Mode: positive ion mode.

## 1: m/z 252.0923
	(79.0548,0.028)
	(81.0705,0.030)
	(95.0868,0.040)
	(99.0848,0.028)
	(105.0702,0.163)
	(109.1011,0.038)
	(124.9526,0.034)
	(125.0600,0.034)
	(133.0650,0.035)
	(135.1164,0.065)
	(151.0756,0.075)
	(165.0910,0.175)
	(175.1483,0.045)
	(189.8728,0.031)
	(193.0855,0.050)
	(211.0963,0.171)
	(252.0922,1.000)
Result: Tentative composition C11H16NaO5+. What was isolated is the M+1 isotope of that ion. Observed at 211 s.

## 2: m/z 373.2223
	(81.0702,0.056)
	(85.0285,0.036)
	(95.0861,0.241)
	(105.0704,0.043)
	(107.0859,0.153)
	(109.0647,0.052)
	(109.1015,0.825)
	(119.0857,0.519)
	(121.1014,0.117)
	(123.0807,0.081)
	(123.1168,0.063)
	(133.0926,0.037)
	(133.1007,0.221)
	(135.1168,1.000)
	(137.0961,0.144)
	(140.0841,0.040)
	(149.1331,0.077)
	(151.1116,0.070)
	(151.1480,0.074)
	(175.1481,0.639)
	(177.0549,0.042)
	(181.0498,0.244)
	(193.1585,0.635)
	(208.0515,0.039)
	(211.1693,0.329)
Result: Likely formula C19H32O7 ([M+H]+, ion C19H33O7+). Observed at 212 s.
Annotated peaks: 81.0702 C6H9+; 95.0861 C7H11+; 105.0704 C8H9+; 107.0859 C8H11+; 109.0647 C7H9O+; 109.1015 C8H13+; 119.0857 C9H11+; 121.1014 C9H13+; 123.0807 C8H11O+; 123.1168 C9H15+; 133.1007 C10H13+; 135.1168 C10H15+; 137.0961 C9H13O+; 149.1331 C11H17+; 151.1116 C10H15O+; 151.1480 C11H19+; 175.1481 C13H19+; 177.0549 C10H9O3+; 181.0498 C9H9O4+; 193.1585 C13H21O+; 211.1693 C13H23O2+
Ranked candidates for C19H32O7 [M+H]+: CC1=CC(=O)CC(C)(C)C1CCC(C)OC1OC(CO)C(O)C(O)C1O (0.12); something else (0.88)

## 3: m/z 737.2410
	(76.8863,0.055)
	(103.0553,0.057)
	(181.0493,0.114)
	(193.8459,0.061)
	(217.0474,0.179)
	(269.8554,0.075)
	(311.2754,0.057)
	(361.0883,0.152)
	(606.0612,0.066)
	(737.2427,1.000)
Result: Tentative composition C36H42NaO15+. This scan alone may not settle the call. Observed at 213 s.

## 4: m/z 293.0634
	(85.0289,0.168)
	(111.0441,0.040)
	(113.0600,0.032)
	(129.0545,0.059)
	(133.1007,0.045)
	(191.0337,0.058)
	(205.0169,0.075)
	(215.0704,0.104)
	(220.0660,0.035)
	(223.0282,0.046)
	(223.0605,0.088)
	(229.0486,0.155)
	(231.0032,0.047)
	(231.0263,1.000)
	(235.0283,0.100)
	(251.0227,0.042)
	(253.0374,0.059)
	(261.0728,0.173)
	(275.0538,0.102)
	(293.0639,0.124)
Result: Likely formula C12H14O7 ([M+Na]+, ion C12H14NaO7+). Observed at 215 s.
Annotated peaks: 85.0289 C4H5O2+; 129.0545 C6H9O3+; 191.0337 C10H7O4+; 223.0605 C11H11O5+ (loss of CH3NaO2); 231.0263 C10H8NaO5+ (loss of C2H6O2); 275.0538 C12H12NaO6+ (loss of H2O); 293.0639 C12H14NaO7+ (precursor)

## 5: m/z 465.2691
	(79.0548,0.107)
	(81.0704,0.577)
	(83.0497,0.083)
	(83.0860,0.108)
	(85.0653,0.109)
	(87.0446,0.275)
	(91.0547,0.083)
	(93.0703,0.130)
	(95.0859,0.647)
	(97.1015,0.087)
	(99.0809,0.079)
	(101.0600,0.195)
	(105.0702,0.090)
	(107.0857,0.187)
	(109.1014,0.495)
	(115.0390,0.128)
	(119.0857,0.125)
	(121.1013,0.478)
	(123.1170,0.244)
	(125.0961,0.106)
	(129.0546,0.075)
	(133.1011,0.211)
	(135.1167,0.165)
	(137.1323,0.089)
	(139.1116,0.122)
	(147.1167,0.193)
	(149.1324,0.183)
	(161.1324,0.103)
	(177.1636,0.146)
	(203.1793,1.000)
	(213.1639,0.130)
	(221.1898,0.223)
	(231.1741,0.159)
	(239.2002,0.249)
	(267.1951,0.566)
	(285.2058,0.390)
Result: Likely formula C22H40O10 ([M+H]+, ion C22H41O10+). Observed at 216 s.
Annotated peaks: 79.0548 C6H7+; 81.0704 C6H9+; 83.0497 C5H7O+; 83.0860 C6H11+; 85.0653 C5H9O+; 87.0446 C4H7O2+; 91.0547 C7H7+; 93.0703 C7H9+; 95.0859 C7H11+; 97.1015 C7H13+; 99.0809 C6H11O+; 101.0600 C5H9O2+; 105.0702 C8H9+; 107.0857 C8H11+; 109.1014 C8H13+; 115.0390 C5H7O3+; 119.0857 C9H11+; 121.1013 C9H13+; 123.1170 C9H15+; 125.0961 C8H13O+; 129.0546 C6H9O3+; 133.1011 C10H13+; 135.1167 C10H15+; 137.1323 C10H17+; 139.1116 C9H15O+; 147.1167 C11H15+; 149.1324 C11H17+; 161.1324 C12H17+; 177.1636 C13H21+; 203.1793 C15H23+; 213.1639 C16H21+; 221.1898 C15H25O+; 231.1741 C16H23O+; 239.2002 C15H27O2+; 267.1951 C16H27O3+; 285.2058 C16H29O4+

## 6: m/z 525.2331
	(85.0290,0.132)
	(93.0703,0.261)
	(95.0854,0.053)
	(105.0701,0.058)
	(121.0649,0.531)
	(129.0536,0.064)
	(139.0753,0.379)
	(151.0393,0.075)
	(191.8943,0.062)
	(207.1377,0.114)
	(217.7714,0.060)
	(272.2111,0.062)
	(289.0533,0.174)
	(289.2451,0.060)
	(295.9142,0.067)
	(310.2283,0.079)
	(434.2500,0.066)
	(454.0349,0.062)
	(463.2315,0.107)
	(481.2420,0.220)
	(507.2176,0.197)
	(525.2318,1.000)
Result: Tentative composition C26H37O11+. Observed at 212 s.
Annotated peaks: 85.0290 C4H5O2+; 93.0703 C7H9+; 95.0854 C7H11+; 105.0701 C8H9+; 121.0649 C8H9O+; 139.0753 C8H11O2+; 151.0393 C8H7O3+; 207.1377 C13H19O2+; 525.2318 C26H37O11+ (precursor)

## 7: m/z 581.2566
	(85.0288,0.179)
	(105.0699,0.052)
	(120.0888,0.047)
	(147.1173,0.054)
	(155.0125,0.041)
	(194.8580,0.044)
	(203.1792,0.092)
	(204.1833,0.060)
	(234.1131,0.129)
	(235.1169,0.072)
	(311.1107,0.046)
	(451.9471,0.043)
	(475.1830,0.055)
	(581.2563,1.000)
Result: Tentative composition C27H42NaO12+. Observed at 215 s.
Annotated peaks: 85.0288 C4H5O2+; 105.0699 C8H9+; 147.1173 C11H15+; 203.1792 C15H23+; 311.1107 C13H20NaO7+; 475.1830 C21H31O12+; 581.2563 C27H42NaO12+ (precursor)

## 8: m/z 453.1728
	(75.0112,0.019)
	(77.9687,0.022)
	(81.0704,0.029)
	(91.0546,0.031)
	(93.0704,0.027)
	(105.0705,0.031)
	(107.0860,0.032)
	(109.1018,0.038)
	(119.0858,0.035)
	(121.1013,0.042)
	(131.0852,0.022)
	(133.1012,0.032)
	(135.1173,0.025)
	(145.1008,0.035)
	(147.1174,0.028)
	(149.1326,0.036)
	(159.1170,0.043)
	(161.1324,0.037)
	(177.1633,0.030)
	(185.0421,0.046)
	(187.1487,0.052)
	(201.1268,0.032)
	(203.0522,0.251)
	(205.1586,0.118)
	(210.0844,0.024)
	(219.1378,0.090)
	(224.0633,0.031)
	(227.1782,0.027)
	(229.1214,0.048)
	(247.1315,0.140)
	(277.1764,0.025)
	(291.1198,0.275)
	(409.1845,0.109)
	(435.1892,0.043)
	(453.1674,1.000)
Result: Mass differences fit CO2 to 409.1845, C6H10O5 to 291.1198. Low-mass fragments fit 161.1324 C12H17+, 159.1170 C12H15+, 149.1326 C11H17+, 147.1174 C11H15+, 135.1173 C10H15+, 133.1012 C10H13+, 121.1013 C9H13+, 119.0858 C9H11+, 109.1018 C8H13+, 107.0860 C8H11+, 105.0705 C8H9+, 93.0704 C7H9+, 91.0546 C7H7+, 81.0704 C6H9+. No confident formula. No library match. Observed at 215 s.

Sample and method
Sample origin: Stachytarpheta cayennensis
Mass spectrometer: Q Exactive
Sample: extract: methanol-water (4:1); latitude and longitude as deposited: 21.62 N, 158.01 W; method: C18 reverse phase, positive mode, Q Exactive; material: plant
Project: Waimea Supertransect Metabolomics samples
